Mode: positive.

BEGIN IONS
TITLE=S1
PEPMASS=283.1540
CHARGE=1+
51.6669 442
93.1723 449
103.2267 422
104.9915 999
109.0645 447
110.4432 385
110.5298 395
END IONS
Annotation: Best ion formula, uncertain: C15H23O5+. Another ion of the same compound would help confirm this. Much of the strong signal is not assigned to this ion. The spectrum may be mixed. Eluted at 1609 s. Collision energy 30.

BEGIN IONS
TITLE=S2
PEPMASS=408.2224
59.0489 505 C3H7O+
97.0644 999 C6H9O+
99.0440 669 C5H7O2+
113.0600 563 C6H9O2+
116.9280 598
136.0800 587
156.0645 506 C7H10NO3+
216.8872 501
END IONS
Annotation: Best ion formula, uncertain: C18H34NO9+. Another ion of the same compound would help confirm this. The spectrum may be mixed. Eluted at 1609 s. Collision energy 30.

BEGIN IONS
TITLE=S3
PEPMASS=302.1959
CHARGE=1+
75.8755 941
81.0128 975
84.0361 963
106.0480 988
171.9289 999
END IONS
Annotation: Best ion formula, uncertain: C15H28NO5+. A better scan would help confirm this. Much of the strong signal is not assigned to this ion. Eluted at 1610 s. Collision energy 30.

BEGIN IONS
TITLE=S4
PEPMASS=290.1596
51.3202 194
81.1612 225
100.9518 237
169.0860 999 C9H13O3+
227.1280 429 C12H19O4+ (CH5NO2 lost)
END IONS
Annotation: The ion is C13H24NO6+. The spectrum may be mixed. Eluted at 1610 s. Collision energy 30.

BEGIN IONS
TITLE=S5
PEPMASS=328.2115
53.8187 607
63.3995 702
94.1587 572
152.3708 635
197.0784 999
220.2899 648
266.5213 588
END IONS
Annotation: Best ion formula, uncertain: C17H30NO5+. A better scan would help confirm this. Much of the strong signal is not assigned to this ion. Eluted at 1610 s. Collision energy 30.

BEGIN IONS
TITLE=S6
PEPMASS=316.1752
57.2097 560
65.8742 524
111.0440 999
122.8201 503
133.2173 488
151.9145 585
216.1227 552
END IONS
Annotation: Best ion formula, uncertain: C15H26NO6+. Much of the strong signal is not assigned to this ion. The spectrum may be mixed. Eluted at 1610 s. Collision energy 30.

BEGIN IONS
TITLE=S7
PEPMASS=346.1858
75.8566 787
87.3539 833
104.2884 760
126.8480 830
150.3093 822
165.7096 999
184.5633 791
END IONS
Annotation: Best ion formula, uncertain: C16H28NO7+. A better scan would help confirm this. Much of the strong signal is not assigned to this ion. The spectrum may be mixed. Eluted at 1610 s. Collision energy 30.

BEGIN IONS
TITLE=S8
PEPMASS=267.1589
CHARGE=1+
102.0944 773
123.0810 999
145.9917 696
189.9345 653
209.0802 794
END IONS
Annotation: The ion is C15H23O4+. Eluted at 1610 s. Collision energy 30.

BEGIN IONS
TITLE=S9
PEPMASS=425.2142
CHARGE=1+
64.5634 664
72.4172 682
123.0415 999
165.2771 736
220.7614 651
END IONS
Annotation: Best ion formula, uncertain: C20H34NaO8+. Another ion of the same compound would help confirm this. Much of the strong signal is not assigned to this ion. Eluted at 1611 s. Collision energy 30.

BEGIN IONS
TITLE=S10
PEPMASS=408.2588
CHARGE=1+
63.9003 678
97.0640 682 C6H9O+
99.0436 999 C5H7O2+
373.4357 656
END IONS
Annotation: Best ion formula, uncertain: C19H38NO8+. A better scan would help confirm this. Eluted at 1611 s. Collision energy 30.

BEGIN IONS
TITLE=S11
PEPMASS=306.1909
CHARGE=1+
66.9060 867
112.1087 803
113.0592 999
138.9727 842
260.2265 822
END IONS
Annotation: Best ion formula, uncertain: C14H28NO6+. Much of the strong signal is not assigned to this ion. Eluted at 1611 s. Collision energy 30.

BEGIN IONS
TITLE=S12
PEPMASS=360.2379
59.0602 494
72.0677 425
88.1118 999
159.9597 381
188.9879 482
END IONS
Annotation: Best ion formula, uncertain: C18H34NO6+. A better scan would help confirm this. Much of the strong signal is not assigned to this ion. Eluted at 1611 s. Collision energy 30.

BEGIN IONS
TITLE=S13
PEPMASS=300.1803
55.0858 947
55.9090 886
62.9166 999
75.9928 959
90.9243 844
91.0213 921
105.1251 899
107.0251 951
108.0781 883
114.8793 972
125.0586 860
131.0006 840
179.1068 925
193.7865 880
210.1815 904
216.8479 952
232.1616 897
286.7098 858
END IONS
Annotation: Best ion formula, uncertain: C15H26NO5+. Much of the strong signal is not assigned to this ion. Eluted at 1611 s. Collision energy 30.

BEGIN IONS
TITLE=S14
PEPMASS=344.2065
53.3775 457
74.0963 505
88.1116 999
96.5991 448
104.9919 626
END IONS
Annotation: Best ion formula, uncertain: C17H30NO6+. A better scan would help confirm this. Much of the strong signal is not assigned to this ion. The spectrum may be mixed. Eluted at 1611 s. Collision energy 30.

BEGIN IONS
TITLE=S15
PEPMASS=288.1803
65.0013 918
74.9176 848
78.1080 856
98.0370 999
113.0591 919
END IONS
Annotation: Best ion formula, uncertain: C14H26NO5+. A better scan would help confirm this. Eluted at 1611 s. Collision energy 30.

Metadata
Organism or sample type: Caenorhabditis elegans
Mass spectrometer: Thermo Orbitrap ID-X Tribrid
Run details: medium: NGM plates with OP50, 51 mM NaCl; material: whole worms (day 1 adults); genotype: wild type; method: positive mode lipidomics, C18; time: day 1 adult; chromatography: Reversed phase; Thermo Accucore Vanquish C18+ UHPLC (100 x 2.1mm, 1.5um)
Data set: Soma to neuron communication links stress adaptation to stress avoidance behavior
